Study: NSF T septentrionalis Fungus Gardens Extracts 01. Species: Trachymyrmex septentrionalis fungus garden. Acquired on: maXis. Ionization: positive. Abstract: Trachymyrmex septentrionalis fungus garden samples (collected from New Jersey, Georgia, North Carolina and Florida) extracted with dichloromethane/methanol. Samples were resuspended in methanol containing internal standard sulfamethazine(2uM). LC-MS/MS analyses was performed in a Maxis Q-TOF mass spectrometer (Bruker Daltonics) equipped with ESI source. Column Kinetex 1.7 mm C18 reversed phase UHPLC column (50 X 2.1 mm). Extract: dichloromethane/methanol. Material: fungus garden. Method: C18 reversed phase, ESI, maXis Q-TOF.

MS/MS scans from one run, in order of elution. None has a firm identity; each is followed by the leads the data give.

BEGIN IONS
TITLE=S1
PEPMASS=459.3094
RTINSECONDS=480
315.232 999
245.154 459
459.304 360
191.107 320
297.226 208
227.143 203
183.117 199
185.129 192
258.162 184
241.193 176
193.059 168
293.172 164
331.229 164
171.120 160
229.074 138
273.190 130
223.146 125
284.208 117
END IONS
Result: Likely formula C28H42O5 ([M+H]+, ion C28H43O5+).

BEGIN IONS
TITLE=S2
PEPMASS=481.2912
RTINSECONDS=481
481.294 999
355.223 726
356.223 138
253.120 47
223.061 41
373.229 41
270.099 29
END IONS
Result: Likely formula C28H42O5 ([M+Na]+, ion C28H42NaO5+). Class: Prenol lipids. This scan alone may not settle the call. (p = 0.78).
Structure candidates for C28H42O5 [M+Na]+, most likely first: 0.29 Chaxine B, CC(C)C(C)C=CC(C)C1CCC2C(=CC(=O)OC3(C)CCC(O)CC3=O)C(=O)CCC21C; 0.04 CC(C)C(C)C=CC(C)C1CCC2C(=CC(=O)OC3CCC(C)(O)C(=O)C3)C(=O)CCC21C; 0.67 none of these
Annotated peaks: 223.061 = C11H11O5+; 253.120 = C15H18NaO2+; 355.223 = C21H32NaO3+; 481.294 = precursor

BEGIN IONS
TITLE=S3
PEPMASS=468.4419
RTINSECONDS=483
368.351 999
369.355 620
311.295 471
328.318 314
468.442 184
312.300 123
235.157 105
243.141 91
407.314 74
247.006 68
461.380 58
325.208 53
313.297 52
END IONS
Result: Composition C29H58NO3+; not identified further. This scan alone may not settle the call. (p = 0.92).
Annotated peaks: 311.295 = C20H39O2+; 368.351 = C23H46NO2+; 468.442 = precursor

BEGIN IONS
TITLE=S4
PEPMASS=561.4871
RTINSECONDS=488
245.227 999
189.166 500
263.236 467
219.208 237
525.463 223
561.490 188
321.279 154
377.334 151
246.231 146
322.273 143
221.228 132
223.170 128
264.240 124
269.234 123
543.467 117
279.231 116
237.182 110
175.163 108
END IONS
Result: Composition C36H65O4+; not identified further.

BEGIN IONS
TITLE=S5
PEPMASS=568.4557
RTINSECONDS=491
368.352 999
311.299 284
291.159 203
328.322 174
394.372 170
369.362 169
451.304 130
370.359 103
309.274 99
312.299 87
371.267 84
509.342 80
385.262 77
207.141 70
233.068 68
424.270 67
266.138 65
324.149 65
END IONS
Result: Ion formula probably C33H62NO6+. This scan alone may not settle the call. (p = 0.78).
Annotated peaks: 266.138 = C14H20NO4+; 291.159 = C17H23O4+; 368.352 = C23H46NO2+

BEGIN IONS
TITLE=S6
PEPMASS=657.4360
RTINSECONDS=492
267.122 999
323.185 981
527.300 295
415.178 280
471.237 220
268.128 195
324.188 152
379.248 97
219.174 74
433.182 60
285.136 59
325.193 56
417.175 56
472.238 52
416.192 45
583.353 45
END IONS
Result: [M+H]+ of C39H60O8; best candidate, uncertain: CC(C)(C)c1cc(CCC(=O)OCC(CO)(CO)COC(=O)CCc2cc(C(C)(C)C)c(O)c(C(C)(C)C)c2)cc(C(C)(C)C)c1O. (p = 0.62).
Structure candidates for C39H60O8 [M+H]+, most likely first: 0.62 CC(C)(C)c1cc(CCC(=O)OCC(CO)(CO)COC(=O)CCc2cc(C(C)(C)C)c(O)c(C(C)(C)C)c2)cc(C(C)(C)C)c1O; 0.07 CC(C)(C)c1cc(CCC(=O)OCC(C)(COC(=O)CCc2cc(C(C)(C)C)c(O)c(C(C)(C)C)c2)C(O)O)cc(C(C)(C)C)c1O; 0.31 none of these
Annotated peaks: 219.174 = C15H23O+; 267.122 = C14H19O5+; 323.185 = C18H27O5+; 379.248 = C22H35O5+; 471.237 = C27H35O7+; 527.300 = C31H43O7+

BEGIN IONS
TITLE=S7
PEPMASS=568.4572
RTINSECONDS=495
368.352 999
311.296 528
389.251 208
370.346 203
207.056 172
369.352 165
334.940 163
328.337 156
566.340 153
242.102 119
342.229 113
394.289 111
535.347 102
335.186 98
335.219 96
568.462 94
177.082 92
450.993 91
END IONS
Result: Ion formula probably C33H62NO6+.

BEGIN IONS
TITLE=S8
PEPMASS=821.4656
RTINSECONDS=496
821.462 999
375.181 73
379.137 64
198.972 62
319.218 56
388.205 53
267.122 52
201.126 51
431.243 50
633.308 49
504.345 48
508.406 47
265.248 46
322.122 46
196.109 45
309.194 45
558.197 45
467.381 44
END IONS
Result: Ion formula probably C42H70NaO14+.

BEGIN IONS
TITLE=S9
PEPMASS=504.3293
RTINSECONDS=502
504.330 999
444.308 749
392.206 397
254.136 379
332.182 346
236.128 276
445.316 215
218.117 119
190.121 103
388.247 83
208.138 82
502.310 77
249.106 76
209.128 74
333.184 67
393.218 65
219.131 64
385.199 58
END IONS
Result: Ion formula probably C27H47NNaO6+. (p = 0.61).
Annotated peaks: 190.121 = C10H17NNaO+; 218.117 = C13H16NO2+; 236.128 = C13H18NO3+; 254.136 = C11H21NNaO4+; 332.182 = C17H27NNaO4+; 392.206 = C19H31NNaO6+; 444.308 = C25H43NNaO4+ (C2H4O2 lost); 504.330 = precursor

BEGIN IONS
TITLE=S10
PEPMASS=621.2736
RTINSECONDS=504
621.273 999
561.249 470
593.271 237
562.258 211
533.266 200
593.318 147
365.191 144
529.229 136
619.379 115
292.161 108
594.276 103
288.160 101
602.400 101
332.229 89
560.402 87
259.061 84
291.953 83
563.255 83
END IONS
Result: Ion formula probably C36H37N4O6+. This scan alone may not settle the call.

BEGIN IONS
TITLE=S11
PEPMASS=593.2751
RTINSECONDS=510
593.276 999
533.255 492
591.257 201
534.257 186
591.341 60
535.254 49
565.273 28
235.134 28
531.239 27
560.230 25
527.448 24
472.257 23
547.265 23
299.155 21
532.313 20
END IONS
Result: Ion formula probably C35H37N4O5+.

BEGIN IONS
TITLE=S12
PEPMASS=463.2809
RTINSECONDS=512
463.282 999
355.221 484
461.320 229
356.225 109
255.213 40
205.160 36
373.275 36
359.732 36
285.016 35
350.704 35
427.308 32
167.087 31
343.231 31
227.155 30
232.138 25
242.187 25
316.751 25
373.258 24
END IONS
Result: Ion formula probably C28H40NaO4+. This scan alone may not settle the call.

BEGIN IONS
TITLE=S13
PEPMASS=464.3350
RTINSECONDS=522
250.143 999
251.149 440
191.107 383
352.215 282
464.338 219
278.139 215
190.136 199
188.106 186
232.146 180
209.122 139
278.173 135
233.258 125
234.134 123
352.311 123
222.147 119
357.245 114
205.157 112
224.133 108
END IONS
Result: Ion formula probably C27H46NO5+. This scan alone may not settle the call. (p = 0.79).
Annotated peaks: 191.107 = C12H15O2+; 232.146 = C15H20O2+•; 234.134 = C10H20NO5+; 250.143 = C14H20NO3+; 278.139 = C15H20NO4+; 352.311 = C26H40+•; 464.338 = precursor

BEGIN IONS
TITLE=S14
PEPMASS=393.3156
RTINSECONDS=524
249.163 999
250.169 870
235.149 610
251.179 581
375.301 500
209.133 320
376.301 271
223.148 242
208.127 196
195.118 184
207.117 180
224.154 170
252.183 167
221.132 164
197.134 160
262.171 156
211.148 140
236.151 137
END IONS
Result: Ion formula probably C28H41O+. This scan alone may not settle the call.

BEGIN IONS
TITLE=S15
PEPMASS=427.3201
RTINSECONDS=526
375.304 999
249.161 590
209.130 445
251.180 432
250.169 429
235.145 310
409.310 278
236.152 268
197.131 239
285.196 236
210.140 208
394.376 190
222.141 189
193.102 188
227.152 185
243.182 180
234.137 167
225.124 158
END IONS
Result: Ion formula probably C28H43O3+. Some main peaks are unassigned, so the spectrum may be mixed.
